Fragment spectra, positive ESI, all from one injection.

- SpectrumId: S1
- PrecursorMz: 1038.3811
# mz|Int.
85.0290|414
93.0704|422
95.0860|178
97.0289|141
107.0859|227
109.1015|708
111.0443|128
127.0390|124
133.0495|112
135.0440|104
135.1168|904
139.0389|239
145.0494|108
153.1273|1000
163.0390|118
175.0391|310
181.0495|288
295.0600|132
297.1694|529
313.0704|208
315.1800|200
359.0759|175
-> Low-mass fragments fit 153.1273 C10H17O+, 139.0389 C7H7O3+, 135.1168 C10H15+, 127.0390 C6H7O3+, 111.0443 C6H7O2+, 109.1015 C8H13+, 107.0859 C8H11+, 97.0289 C5H5O2+, 95.0860 C7H11+, 93.0704 C7H9+, 85.0290 C4H5O2+. Collision energy 27.5.

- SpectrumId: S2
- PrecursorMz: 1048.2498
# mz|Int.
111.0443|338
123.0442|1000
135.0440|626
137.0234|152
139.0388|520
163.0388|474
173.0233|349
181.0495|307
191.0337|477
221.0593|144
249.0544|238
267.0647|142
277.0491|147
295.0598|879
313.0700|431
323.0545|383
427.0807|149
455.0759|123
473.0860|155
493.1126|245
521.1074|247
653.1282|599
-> Low-mass fragments fit 139.0388 C7H7O3+, 123.0442 C7H7O2+, 111.0443 C6H7O2+. Collision energy 27.5.

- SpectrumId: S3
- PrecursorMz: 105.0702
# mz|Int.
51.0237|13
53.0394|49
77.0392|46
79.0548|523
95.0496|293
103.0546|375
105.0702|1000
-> Ion formula C8H9+; adduct and structure open. Collision energy 27.5.

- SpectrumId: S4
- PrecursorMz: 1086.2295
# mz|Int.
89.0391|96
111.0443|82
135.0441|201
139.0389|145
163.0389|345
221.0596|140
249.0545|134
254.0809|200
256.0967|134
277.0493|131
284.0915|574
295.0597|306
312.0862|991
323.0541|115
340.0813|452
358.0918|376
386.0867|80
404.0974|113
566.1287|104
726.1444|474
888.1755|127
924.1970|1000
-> Low-mass fragments fit 139.0389 C7H7O3+, 111.0443 C6H7O2+, 89.0391 C7H5+. Collision energy 27.5.

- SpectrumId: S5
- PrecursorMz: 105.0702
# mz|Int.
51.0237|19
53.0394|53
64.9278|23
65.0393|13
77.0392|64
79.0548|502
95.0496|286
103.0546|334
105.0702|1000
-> Ion formula C8H9+; adduct and structure open. Collision energy 27.5.

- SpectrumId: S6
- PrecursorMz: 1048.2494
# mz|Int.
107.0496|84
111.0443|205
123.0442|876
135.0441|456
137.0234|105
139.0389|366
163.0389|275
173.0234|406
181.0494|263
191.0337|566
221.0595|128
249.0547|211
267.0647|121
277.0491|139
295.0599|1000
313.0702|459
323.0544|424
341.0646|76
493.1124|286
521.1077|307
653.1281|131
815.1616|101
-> Low-mass fragments fit 139.0389 C7H7O3+, 123.0442 C7H7O2+, 111.0443 C6H7O2+, 107.0496 C7H7O+. Collision energy 27.5.

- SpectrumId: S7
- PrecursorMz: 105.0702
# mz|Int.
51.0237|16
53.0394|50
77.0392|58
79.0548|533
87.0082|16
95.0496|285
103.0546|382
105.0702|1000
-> Ion formula C8H9+; adduct and structure open. Collision energy 27.5.

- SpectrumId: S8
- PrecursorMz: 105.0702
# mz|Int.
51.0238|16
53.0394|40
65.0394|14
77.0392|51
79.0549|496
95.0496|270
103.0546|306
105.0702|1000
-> Ion formula C8H9+; adduct and structure open. Collision energy 27.5.

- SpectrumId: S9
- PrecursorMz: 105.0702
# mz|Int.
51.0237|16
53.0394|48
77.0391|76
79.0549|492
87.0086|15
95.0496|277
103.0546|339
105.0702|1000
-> Ion formula C8H9+; adduct and structure open. Collision energy 27.5.

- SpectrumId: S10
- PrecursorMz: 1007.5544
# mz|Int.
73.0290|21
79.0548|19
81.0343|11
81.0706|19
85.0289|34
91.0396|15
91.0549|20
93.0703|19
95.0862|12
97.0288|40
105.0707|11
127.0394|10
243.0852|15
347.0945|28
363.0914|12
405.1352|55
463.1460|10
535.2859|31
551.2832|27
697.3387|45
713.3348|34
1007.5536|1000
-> Tentative composition C51H84NaO18+. Estimated probability 0.64. Collision energy 27.5.
Fragment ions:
- 73.0290 = C3H5O2+
- 79.0548 = C6H7+
- 81.0343 = C5H5O+
- 81.0706 = C6H9+
- 85.0289 = C4H5O2+
- 91.0396 = C3H7O3+
- 91.0549 = C7H7+
- 93.0703 = C7H9+
- 95.0862 = C7H11+
- 97.0288 = C5H5O2+
- 105.0707 = C8H9+
- 127.0394 = C6H7O3+
- 243.0852 = C9H16NaO6+
- 347.0945 = C12H20NaO10+
- 363.0914 = C12H20NaO11+
- 405.1352 = C24H21O6+
- 713.3348 = C33H54NaO15+
- 1007.5536 = C51H84NaO18+ precursor

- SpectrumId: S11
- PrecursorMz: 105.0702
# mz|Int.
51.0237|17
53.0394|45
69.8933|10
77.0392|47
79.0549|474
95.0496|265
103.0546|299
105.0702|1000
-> Ion formula C8H9+; adduct and structure open. Collision energy 27.5.

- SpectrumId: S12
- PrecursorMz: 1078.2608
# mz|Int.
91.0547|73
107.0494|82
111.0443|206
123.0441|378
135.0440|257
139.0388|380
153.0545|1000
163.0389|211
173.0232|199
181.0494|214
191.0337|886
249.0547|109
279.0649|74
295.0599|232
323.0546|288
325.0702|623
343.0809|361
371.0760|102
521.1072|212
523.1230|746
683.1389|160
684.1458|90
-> Low-mass fragments fit 153.0545 C8H9O3+, 139.0388 C7H7O3+, 123.0441 C7H7O2+, 111.0443 C6H7O2+, 107.0494 C7H7O+, 91.0547 C7H7+. Collision energy 27.5.

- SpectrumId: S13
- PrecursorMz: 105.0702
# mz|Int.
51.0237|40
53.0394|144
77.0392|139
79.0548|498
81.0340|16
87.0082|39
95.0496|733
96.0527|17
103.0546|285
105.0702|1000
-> Ion formula C8H9+; adduct and structure open. Collision energy 27.5.

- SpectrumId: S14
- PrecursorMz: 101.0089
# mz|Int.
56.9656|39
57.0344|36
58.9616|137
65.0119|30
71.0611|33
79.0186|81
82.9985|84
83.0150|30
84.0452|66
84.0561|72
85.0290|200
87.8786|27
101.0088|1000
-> Losses from the precursor: H2O to 82.9985, C3H6 to 58.9616. Collision energy 27.5.

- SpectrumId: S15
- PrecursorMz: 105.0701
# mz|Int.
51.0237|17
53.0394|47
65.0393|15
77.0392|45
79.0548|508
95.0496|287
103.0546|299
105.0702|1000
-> Ion formula C8H9+; adduct and structure open. Collision energy 27.5.

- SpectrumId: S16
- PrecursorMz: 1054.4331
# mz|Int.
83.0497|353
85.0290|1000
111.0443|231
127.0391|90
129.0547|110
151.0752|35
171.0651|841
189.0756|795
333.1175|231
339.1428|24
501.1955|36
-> Low-mass fragments fit 129.0547 C6H9O3+, 127.0391 C6H7O3+, 111.0443 C6H7O2+, 85.0290 C4H5O2+, 83.0497 C5H7O+. Collision energy 27.5.

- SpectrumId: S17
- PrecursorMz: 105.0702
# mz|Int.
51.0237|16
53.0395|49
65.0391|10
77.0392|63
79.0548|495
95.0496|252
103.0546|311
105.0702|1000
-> Ion formula C8H9+; adduct and structure open. Collision energy 27.5.

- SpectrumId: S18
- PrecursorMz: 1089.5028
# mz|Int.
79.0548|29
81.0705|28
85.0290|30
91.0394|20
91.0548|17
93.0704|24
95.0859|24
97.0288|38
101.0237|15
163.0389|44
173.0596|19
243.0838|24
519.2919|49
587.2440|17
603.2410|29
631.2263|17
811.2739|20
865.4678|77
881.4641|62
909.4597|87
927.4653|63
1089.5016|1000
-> Low-mass fragments fit 101.0237 C4H5O3+, 97.0288 C5H5O2+, 95.0859 C7H11+, 93.0704 C7H9+, 91.0548 C7H7+, 91.0394 C3H7O3+, 85.0290 C4H5O2+, 81.0705 C6H9+, 79.0548 C6H7+. Commonly read as 91.0548 (benzyl or tropylium), though other structures fit. Collision energy 27.5.

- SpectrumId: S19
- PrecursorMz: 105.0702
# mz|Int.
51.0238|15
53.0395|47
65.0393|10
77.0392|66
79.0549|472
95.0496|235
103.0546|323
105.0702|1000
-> Ion formula C8H9+; adduct and structure open. Collision energy 27.5.

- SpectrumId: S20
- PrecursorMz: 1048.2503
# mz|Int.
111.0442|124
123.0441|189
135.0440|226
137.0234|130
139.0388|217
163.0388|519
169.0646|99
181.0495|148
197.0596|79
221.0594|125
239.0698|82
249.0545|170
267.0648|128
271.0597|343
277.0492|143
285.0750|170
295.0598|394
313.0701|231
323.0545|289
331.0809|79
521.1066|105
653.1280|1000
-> Low-mass fragments fit 139.0388 C7H7O3+, 123.0441 C7H7O2+, 111.0442 C6H7O2+. Collision energy 27.5.

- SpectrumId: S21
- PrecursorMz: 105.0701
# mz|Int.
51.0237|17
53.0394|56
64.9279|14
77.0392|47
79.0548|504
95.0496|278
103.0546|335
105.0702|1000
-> Ion formula C8H9+; adduct and structure open. Collision energy 27.5.

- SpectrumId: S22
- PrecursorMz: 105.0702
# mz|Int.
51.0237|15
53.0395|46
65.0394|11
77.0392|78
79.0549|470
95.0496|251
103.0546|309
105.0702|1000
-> Ion formula C8H9+; adduct and structure open. Collision energy 27.5.
